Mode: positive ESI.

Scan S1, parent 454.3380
83.086 8 C6H11+
87.044 4
89.060 22 C4H9O2+
97.101 7 C7H13+
111.081 5 C7H11O+
117.055 14 C5H9O3+
121.076 8
125.096 7 C8H13O+
133.086 12
139.112 9 C9H15O+
183.102 7 C10H15O3+
183.138 12 C11H19O2+
215.128 100 C11H19O4+
229.144 31 C12H21O4+
377.254 8 C19H37O7+ (C3H11NO lost)
409.280 7 C20H41O8+ (C2H7N lost)
454.337 5 precursor
Annotation: Likely formula C22H44O8 ([M+NH4]+, ion C22H48NO8+). It comes off at 493 s.

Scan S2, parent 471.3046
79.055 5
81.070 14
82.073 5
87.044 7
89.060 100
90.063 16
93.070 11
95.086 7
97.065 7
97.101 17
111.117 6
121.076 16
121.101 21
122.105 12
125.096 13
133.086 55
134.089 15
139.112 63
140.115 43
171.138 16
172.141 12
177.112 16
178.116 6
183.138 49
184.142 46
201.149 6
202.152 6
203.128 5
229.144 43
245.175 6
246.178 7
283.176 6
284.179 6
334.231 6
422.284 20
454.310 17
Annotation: Low-mass fragments fit 171.138 C10H19O2+, 139.112 C9H15O+, 125.096 C8H13O+, 121.101 C9H13+, 111.117 C8H15+, 97.101 C7H13+, 97.065 C6H9O+, 95.086 C7H11+, 93.070 C7H9+, 89.060 C4H9O2+, 87.044 C4H7O2+, 81.070 C6H9+, 79.055 C6H7+. Often a marker: 89.060 (polyethylene glycol unit); isomers are possible. It comes off at 495 s.

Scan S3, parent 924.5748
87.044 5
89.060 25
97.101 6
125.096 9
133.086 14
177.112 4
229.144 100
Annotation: Low-mass fragments fit 125.096 C8H13O+, 97.101 C7H13+, 89.060 C4H9O2+. Often a marker: 89.060 (polyethylene glycol unit); isomers are possible. It comes off at 495 s.

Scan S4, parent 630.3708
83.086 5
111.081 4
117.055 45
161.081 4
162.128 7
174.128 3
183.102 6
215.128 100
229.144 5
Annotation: Ranked ion formulas (unconfirmed): C28H56NO14+ 0.73. If right, neutral C28H52O14, [M+NH4]+. Under C28H56NO14+: peaks explained: 229.144 C12H21O4+, 215.128 C11H19O4+, 183.102 C10H15O3+, 162.128 C11H16N+, 161.081 C7H13O4+, 117.055 C5H9O3+, 111.081 C7H11O+, 83.086 C6H11+. It comes off at 501 s.

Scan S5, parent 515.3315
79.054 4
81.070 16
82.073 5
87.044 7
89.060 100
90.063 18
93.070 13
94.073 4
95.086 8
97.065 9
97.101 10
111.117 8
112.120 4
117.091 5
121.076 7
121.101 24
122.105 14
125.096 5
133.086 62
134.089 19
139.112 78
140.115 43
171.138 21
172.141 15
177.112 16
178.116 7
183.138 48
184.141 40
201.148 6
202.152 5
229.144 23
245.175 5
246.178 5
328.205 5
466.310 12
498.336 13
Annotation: Low-mass fragments fit 171.138 C10H19O2+, 139.112 C9H15O+, 121.101 C9H13+, 117.091 C6H13O2+, 111.117 C8H15+, 97.101 C7H13+, 97.065 C6H9O+, 95.086 C7H11+, 93.070 C7H9+, 89.060 C4H9O2+, 87.044 C4H7O2+, 81.070 C6H9+. Often a marker: 89.060 (polyethylene glycol unit); isomers are possible. It comes off at 498 s.

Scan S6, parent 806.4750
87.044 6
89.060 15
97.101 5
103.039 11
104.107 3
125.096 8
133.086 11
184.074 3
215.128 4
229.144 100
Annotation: Low-mass fragments fit 125.096 C8H13O+, 103.039 C4H7O3+, 97.101 C7H13+, 89.060 C4H9O2+, 87.044 C4H7O2+. It comes off at 499 s.

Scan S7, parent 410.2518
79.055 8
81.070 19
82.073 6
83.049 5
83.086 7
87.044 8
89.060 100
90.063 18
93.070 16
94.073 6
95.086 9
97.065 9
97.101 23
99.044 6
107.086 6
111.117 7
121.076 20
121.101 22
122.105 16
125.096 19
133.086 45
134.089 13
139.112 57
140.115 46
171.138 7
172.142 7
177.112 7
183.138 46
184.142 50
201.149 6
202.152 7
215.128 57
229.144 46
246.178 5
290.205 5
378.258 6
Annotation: Low-mass fragments fit 171.138 C10H19O2+, 139.112 C9H15O+, 125.096 C8H13O+, 121.101 C9H13+, 111.117 C8H15+, 107.086 C8H11+, 99.044 C5H7O2+, 97.101 C7H13+, 97.065 C6H9O+, 95.086 C7H11+, 93.070 C7H9+, 89.060 C4H9O2+, 87.044 C4H7O2+, 83.086 C6H11+, 83.049 C5H7O+, 81.070 C6H9+, 79.055 C6H7+. Often a marker: 89.060 (polyethylene glycol unit); isomers are possible. It comes off at 492 s.

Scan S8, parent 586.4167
79.055 5 C6H7+
81.070 17 C6H9+
82.074 4
83.049 4 C5H7O+
87.044 11 C4H7O2+
89.060 100 C4H9O2+
90.063 14
93.070 14 C7H9+
94.073 5
95.086 10 C7H11+
97.065 9 C6H9O+
97.101 10 C7H13+
99.044 3
111.117 8 C8H15+
112.120 3
117.055 9 C5H9O3+
117.091 7 C6H13O2+
121.101 25 C9H13+
122.105 10
131.071 10 C6H11O3+
133.086 52
134.089 10
139.112 74 C9H15O+
140.115 30
171.138 18 C10H19O2+
172.142 7
177.112 12 C8H17O4+
178.116 3
183.138 35 C11H19O2+
184.142 18
201.149 4 C11H21O3+
215.128 18 C11H19O4+
229.144 18 C12H21O4+
245.175 3
586.417 5 precursor
Annotation: Likely formula C28H56O11 ([M+NH4]+, ion C28H60NO11+). Likely class: Fatty Acyls. This scan alone may not settle the call. It comes off at 504 s.

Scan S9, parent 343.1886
81.070 11 C6H9+
83.086 49 C6H11+
89.060 15 C4H9O2+
93.070 10 C7H9+
95.049 7 C6H7O+
95.086 12 C7H11+
98.984 87 H4O4P+
101.096 66 C6H13O+
105.070 6 C8H9+
107.086 10 C8H11+
109.065 6 C7H9O+
109.101 7 C8H13+
113.096 9 C7H13O+
119.086 10 C9H11+
121.102 10 C9H13+
123.081 10 C8H11O+
125.000 32 C2H6O4P+
133.102 9
135.080 10 C9H11O+
137.096 6 C9H13O+
143.011 95 C2H8O5P+
145.102 8 C11H13+ (C3H19O7P lost)
153.092 7 C9H13O2+ (C5H19O5P lost)
157.101 8 C12H13+ (C2H19O7P lost)
159.117 8 C12H15+ (C2H17O7P lost)
173.096 7 C12H13O+ (C2H19O6P lost)
183.117 7 C14H15+ (H17O7P lost)
187.037 9 C4H12O6P+ (C10H20O lost)
199.073 34 C6H16O5P+ (C8H16O2 lost)
199.112 6
209.134 8
243.100 100 C8H20O6P+ (C6H12O lost)
283.170 6
297.186 7
325.179 9
343.190 30 precursor
Annotation: [M+H]+ of C14H31O7P; best candidate, uncertain: bis(2-butoxyethyl) 2-hydroxyethyl phosphate, CCCCOCCOP(=O)(OCCO)OCCOCCCC. Likely class: Organic phosphoric acids and derivatives. It comes off at 491 s.
Candidates for C14H31O7P [M+H]+, with the chance of each: bis(2-butoxyethyl) 2-hydroxyethyl phosphate, CCCCOCCOP(=O)(OCCO)OCCOCCCC: 60%; CCCCOCCOCCOP(=O)(O)OCCOCCCC (in silico): 5%; none of these: 35%

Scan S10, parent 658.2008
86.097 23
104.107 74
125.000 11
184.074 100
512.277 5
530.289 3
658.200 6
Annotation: Low-mass fragments fit 104.107 C5H14NO+, 86.097 C5H12N+. Often a marker: 104.107 (choline); isomers are possible. It comes off at 504 s.

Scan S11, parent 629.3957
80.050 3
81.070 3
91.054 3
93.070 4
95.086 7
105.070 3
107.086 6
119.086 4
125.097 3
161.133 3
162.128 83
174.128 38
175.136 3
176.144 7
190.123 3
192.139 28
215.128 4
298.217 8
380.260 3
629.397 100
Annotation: Low-mass fragments fit 174.128 C12H16N+, 162.128 C11H16N+, 119.086 C9H11+, 107.086 C8H11+, 95.086 C7H11+. Ranked ion formulas (unconfirmed): C39H53N2O5+ 0.45. It comes off at 502 s.

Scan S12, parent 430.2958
79.054 6 C6H7+
81.034 10 C5H5O+
81.058 4
81.070 8 C6H9+
91.054 8 C7H7+
93.070 13 C7H9+
94.065 7 C6H8N+
95.049 17 C6H7O+
95.086 14 C7H11+
96.081 88 C6H10N+
97.065 5 C6H9O+
105.070 6 C8H9+
107.086 13 C8H11+
108.081 4 C7H10N+
109.065 17 C7H9O+
109.101 8 C8H13+
112.076 86 C6H10NO+
119.086 10 C9H11+
121.065 11 C8H9O+
121.101 11 C9H13+
123.081 8 C8H11O+
124.076 9 C7H10NO+
126.092 8 C7H12NO+
131.086 4 C10H11+
133.101 7
135.081 6 C9H11O+
135.117 4 C10H15+
145.101 6 C11H13+
147.117 5 C11H15+
159.117 5 C12H15+
161.133 4 C12H17+
188.107 4
263.105 93
336.254 4 C20H34NO3+ (C6H6O lost)
412.288 5
430.296 100 precursor
Annotation: The ion is C26H40NO4+. It comes off at 500 s.

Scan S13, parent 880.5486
87.044 4 C4H7O2+
89.060 22 C4H9O2+
97.101 6 C7H13+
125.096 8 C8H13O+
133.086 14
177.112 4
215.128 3
229.144 100 C12H21O4+
Annotation: Likely formula C40H78O19 ([M+NH4]+, ion C40H82NO19+). It comes off at 494 s.
Candidates for C40H78O19 [M+NH4]+, with the chance of each: COC(=O)CCCCCCCC(=O)OCCOCCOCCOCCOCCOCCOCCOCCOCCOCCOCCOCCOCCOCCOCCO (in silico): 12%; O=C(O)CCCCCCCCC(=O)OCCOCCOCCOCCOCCOCCOCCOCCOCCOCCOCCOCCOCCOCCOCCO (in silico): 3%; none of these: 85%

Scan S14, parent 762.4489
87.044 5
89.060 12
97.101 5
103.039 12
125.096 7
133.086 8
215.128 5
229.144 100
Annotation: Low-mass fragments fit 125.096 C8H13O+, 103.039 C4H7O3+, 97.101 C7H13+, 89.060 C4H9O2+, 87.044 C4H7O2+. It comes off at 497 s.

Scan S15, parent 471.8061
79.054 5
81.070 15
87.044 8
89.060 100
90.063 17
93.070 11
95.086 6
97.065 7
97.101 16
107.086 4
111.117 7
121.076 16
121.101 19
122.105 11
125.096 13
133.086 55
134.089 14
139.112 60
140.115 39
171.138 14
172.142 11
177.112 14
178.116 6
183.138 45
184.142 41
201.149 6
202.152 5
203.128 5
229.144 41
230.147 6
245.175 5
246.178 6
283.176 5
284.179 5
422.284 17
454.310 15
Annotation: Low-mass fragments fit 171.138 C10H19O2+, 139.112 C9H15O+, 125.096 C8H13O+, 121.101 C9H13+, 111.117 C8H15+, 97.101 C7H13+, 97.065 C6H9O+, 95.086 C7H11+, 93.070 C7H9+, 89.060 C4H9O2+, 87.044 C4H7O2+, 81.070 C6H9+, 79.054 C6H7+. Often a marker: 89.060 (polyethylene glycol unit); isomers are possible. It comes off at 495 s.

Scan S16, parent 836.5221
87.044 3
89.060 22 C4H9O2+
97.101 6 C7H13+
125.096 8 C8H13O+
133.086 13
177.112 3
215.128 3
229.144 100 C12H21O4+
Annotation: Likely formula C38H74O18 ([M+NH4]+, ion C38H78NO18+). It comes off at 492 s.
Candidates for C38H74O18 [M+NH4]+, with the chance of each: COC(=O)CCCCCCCC(=O)OCCOCCOCCOCCOCCOCCOCCOCCOCCOCCOCCOCCOCCOCCO (in silico): 14%; O=C(O)CCCCCCCCC(=O)OCCOCCOCCOCCOCCOCCOCCOCCOCCOCCOCCOCCOCCOCCO (in silico): 4%; none of these: 82%

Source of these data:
Source given for the study: environmental samples
Instrument: Q Exactive
Sample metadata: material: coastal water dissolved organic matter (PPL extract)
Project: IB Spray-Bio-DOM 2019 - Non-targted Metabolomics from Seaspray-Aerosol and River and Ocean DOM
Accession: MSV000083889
